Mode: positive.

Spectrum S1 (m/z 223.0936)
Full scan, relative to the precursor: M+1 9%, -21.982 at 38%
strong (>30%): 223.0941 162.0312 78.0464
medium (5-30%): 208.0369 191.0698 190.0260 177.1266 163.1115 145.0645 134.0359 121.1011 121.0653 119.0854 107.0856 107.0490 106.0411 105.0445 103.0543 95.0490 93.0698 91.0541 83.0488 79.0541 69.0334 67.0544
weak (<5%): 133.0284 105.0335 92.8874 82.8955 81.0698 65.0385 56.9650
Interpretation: Ion C10H16NaO4+, likely [M+Na]+ of C10H16O4; structure open. Confidence 0.79. Eluted at 317 s. CE 60.
Fragment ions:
223.0941 = C10H16NaO4+ precursor
145.0645 = C10H9O+ loss of H7NaO3
121.1011 = C9H13+
121.0653 = C8H9O+
119.0854 = C9H11+
107.0856 = C8H11+
107.0490 = C7H7O+
106.0411 = C7H6O+•
105.0335 = C7H5O+
103.0543 = C8H7+
95.0490 = C6H7O+
93.0698 = C7H9+
91.0541 = C7H7+
83.0488 = C5H7O+
81.0698 = C6H9+
79.0541 = C6H7+
78.0464 = C6H6+•
69.0334 = C4H5O+
67.0544 = C5H7+
65.0385 = C5H5+

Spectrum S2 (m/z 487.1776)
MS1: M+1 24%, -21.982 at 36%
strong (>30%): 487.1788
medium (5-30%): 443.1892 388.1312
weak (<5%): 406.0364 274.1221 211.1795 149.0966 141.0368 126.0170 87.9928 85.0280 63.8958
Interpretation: Precursor loses CO2 to 443.1892. Small ions: 85.0280 C4H5O2+. Eluted at 319 s. CE 60.

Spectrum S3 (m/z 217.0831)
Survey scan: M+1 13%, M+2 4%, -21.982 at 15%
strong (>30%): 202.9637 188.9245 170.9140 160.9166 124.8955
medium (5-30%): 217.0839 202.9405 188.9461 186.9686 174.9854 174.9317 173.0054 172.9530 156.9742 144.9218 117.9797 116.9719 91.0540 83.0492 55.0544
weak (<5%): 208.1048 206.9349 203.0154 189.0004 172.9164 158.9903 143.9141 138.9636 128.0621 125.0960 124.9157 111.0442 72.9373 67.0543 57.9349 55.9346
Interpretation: Composition C11H14NaO3+; not identified further. Another ion of the same compound would help confirm this. Much of the strong signal is not assigned to this ion. Eluted at 319 s. CE 60.

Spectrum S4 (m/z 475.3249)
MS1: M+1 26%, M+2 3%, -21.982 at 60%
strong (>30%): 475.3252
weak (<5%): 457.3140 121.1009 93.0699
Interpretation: [M+Na]+ of C24H44N4O4, probably O=C1CCCCCNC(=O)CCCCCNC(=O)CCCCCNC(=O)CCCCCN1. Likely class: Lactams. Another ion of the same compound would help confirm this. Confidence 0.73. Eluted at 321 s. CE 60.
Fragment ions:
475.3252 = C24H44N4NaO4+ precursor
457.3140 = C24H42N4NaO3+ loss of H2O
121.1009 = C9H13+
93.0699 = C7H9+

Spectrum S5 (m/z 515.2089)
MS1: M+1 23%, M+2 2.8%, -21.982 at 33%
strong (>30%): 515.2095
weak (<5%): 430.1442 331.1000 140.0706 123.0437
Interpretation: Tentative composition C22H36NaO12+. Confidence 0.54. Eluted at 322 s. CE 60.
Fragment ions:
515.2095 = C22H36NaO12+ precursor
430.1442 = C17H27NaO11+•
331.1000 = C12H20NaO9+
123.0437 = C7H7O2+

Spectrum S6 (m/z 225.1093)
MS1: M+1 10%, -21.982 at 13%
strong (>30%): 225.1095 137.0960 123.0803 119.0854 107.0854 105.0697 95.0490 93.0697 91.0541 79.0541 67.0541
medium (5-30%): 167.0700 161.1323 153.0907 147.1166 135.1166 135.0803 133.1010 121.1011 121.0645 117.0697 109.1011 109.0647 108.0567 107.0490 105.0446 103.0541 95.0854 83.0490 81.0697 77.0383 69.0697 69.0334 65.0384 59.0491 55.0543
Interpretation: Ion C10H18NaO4+, likely [M+Na]+ of C10H18O4; structure open. This scan alone may not settle the call. Confidence 0.88. Eluted at 323 s. CE 60.
Fragment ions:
225.1095 = C10H18NaO4+ precursor
153.0907 = C9H13O2+ loss of CH5NaO2
137.0960 = C9H13O+ loss of CH5NaO3
135.0803 = C9H11O+ loss of CH7NaO3
133.1010 = C10H13+ loss of H5NaO4
123.0803 = C8H11O+
121.1011 = C9H13+
121.0645 = C8H9O+
119.0854 = C9H11+
117.0697 = C9H9+
109.1011 = C8H13+
109.0647 = C7H9O+
108.0567 = C7H8O+•
107.0854 = C8H11+
107.0490 = C7H7O+
105.0697 = C8H9+
103.0541 = C8H7+
95.0854 = C7H11+
95.0490 = C6H7O+
93.0697 = C7H9+
91.0541 = C7H7+
83.0490 = C5H7O+
81.0697 = C6H9+
79.0541 = C6H7+
77.0383 = C6H5+
69.0697 = C5H9+
69.0334 = C4H5O+
67.0541 = C5H7+
65.0384 = C5H5+
59.0491 = C3H7O+
55.0543 = C4H7+

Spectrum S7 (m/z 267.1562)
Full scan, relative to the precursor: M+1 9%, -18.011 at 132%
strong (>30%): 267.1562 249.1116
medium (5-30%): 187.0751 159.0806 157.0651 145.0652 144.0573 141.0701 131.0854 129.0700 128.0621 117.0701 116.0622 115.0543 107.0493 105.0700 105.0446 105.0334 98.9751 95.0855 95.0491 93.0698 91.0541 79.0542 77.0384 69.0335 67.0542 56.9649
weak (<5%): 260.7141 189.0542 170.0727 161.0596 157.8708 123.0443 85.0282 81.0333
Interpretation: Small ions: 105.0446 C6H5N2+, 95.0855 C7H11+, 85.0282 C4H5O2+, 69.0335 C4H5O+, 67.0542 C5H7+. Eluted at 323 s. CE 60.

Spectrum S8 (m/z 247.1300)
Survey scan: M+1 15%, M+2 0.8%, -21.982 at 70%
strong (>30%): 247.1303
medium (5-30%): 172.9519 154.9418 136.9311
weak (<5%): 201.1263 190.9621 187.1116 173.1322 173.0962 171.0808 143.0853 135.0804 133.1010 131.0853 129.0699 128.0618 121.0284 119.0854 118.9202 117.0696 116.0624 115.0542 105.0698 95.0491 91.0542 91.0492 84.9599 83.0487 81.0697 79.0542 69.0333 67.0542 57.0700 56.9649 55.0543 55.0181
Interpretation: Ion C13H20NaO3+, likely [M+Na]+ of C13H20O3; structure open. Another ion of the same compound would help confirm this. Confidence 0.75. Eluted at 323 s. CE 60.
Fragment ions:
247.1303 = C13H20NaO3+ precursor
187.1116 = C13H15O+ loss of H5NaO2
173.1322 = C13H17+ loss of H3NaO3
173.0962 = C12H13O+ loss of CH7NaO2
143.0853 = C11H11+
135.0804 = C9H11O+
133.1010 = C10H13+
131.0853 = C10H11+
129.0699 = C10H9+
128.0618 = C10H8+•
121.0284 = C7H5O2+
119.0854 = C9H11+
117.0696 = C9H9+
115.0542 = C9H7+
105.0698 = C8H9+
95.0491 = C6H7O+
91.0542 = C7H7+
83.0487 = C5H7O+
81.0697 = C6H9+
79.0542 = C6H7+
69.0333 = C4H5O+
67.0542 = C5H7+
57.0700 = C4H9+
55.0543 = C4H7+
55.0181 = C3H3O+

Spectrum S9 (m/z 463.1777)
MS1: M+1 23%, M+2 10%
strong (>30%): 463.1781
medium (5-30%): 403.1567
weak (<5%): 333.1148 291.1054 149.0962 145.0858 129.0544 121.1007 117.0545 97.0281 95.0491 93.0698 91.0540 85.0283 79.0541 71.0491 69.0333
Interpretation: Precursor loses C2H4O2 to 403.1567. Tentative formulas, best first: C24H31O7S+ (score 0.54, explains 100%); C18H32NaO12+ (score 0.35, explains 100%). The first would be C24H30O7S as [M+H]+. If C24H31O7S+: fragments: 403.1567 C22H27O5S+, 333.1148 C18H21O4S+, 291.1054 C16H19O3S+, 149.0962 C10H13O+, 145.0858 C7H13O3+, 129.0544 C6H9O3+, 121.1007 C9H13+, 117.0545 C5H9O3+, 97.0281 C5H5O2+, 95.0491 C6H7O+, 93.0698 C7H9+, 91.0540 C7H7+, 85.0283 C4H5O2+, 79.0541 C6H7+, 71.0491 C4H7O+, 69.0333 C4H5O+. Eluted at 325 s. CE 60.

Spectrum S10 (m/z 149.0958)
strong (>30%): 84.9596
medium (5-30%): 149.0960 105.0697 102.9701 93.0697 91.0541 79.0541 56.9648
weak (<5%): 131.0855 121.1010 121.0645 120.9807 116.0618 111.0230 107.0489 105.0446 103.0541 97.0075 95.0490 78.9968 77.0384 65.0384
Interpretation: Composition C10H13O+; not identified further. Much of the strong signal is not assigned to this ion. The spectrum may be mixed. Eluted at 325 s. CE 60.

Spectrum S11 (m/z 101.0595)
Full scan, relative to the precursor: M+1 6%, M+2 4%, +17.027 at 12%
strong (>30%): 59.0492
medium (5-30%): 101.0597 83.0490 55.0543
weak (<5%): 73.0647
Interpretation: Composition C5H9O2+; not identified further. Confidence 1.00. Eluted at 326 s. CE 60.
Fragment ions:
101.0597 = C5H9O2+ precursor
83.0490 = C5H7O+ loss of H2O
59.0492 = C3H7O+ loss of C2H2O
55.0543 = C4H7+ loss of CH2O2
Chance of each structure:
3-hydroxyisovaleric acid, CC(C)(O)CC(=O)O as [M+H-H2O]+ (0.30)
Acetylacetone, CC(=O)CC(C)=O as [M+H]+ (0.07)
CCC(=O)C(C)=O as [M+H]+ (0.04)
5-valerolactone, O=C1CCCCO1 as [M+H]+ (0.03)
not listed (0.56)

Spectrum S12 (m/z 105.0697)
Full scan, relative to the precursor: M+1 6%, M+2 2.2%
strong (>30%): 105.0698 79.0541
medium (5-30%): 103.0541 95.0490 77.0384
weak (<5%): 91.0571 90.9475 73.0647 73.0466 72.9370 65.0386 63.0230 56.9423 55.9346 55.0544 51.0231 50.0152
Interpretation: Composition C8H9+; not identified further. Eluted at 326 s. CE 60.

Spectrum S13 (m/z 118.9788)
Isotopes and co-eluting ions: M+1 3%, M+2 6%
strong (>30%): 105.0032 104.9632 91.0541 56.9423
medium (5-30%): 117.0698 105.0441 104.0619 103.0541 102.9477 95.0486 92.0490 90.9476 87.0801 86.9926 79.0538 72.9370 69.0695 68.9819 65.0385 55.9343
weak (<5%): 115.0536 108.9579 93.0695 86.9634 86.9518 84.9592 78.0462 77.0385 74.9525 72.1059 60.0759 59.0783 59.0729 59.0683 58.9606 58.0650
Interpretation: Likely iron adduct ion: FeC2H7O2+. Confidence 0.97. Eluted at 327 s. CE 60.

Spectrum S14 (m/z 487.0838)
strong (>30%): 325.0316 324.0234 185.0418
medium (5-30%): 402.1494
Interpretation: Tentatively Hyperoside, O=c1c(OC2OC(CO)C(O)C(O)C2O)c(-c2ccc(O)c(O)c2)oc2cc(O)cc(O)c12 or a related isomer (C21H20O12, [M+Na]+). Likely class: Flavonoids. Confidence 0.65. The spectrum may be mixed. Eluted at 330 s. CE 60.
Fragment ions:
325.0316 = C15H10NaO7+
324.0234 = C15H9NaO7+•
185.0418 = C6H10NaO5+
Chance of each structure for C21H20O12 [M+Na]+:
Hyperoside, O=c1c(OC2OC(CO)C(O)C(O)C2O)c(-c2ccc(O)c(O)c2)oc2cc(O)cc(O)c12 (0.65)
Isoquercitroside, O=c1c(OC2OC(C(O)CO)C(O)C2O)c(-c2ccc(O)c(O)c2)oc2cc(O)cc(O)c12 (0.08)
not listed (0.27)

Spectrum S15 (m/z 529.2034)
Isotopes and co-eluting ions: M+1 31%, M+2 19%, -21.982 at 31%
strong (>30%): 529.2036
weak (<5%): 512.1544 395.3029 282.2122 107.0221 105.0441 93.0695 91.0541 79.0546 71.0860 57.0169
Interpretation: Tentative composition C26H34NaO10+. This scan alone may not settle the call. Eluted at 331 s. CE 60.

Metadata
Mass spectrometer: Thermo Q Exactive Orbitrap
Method: positive mode
Run type: pooled QC
This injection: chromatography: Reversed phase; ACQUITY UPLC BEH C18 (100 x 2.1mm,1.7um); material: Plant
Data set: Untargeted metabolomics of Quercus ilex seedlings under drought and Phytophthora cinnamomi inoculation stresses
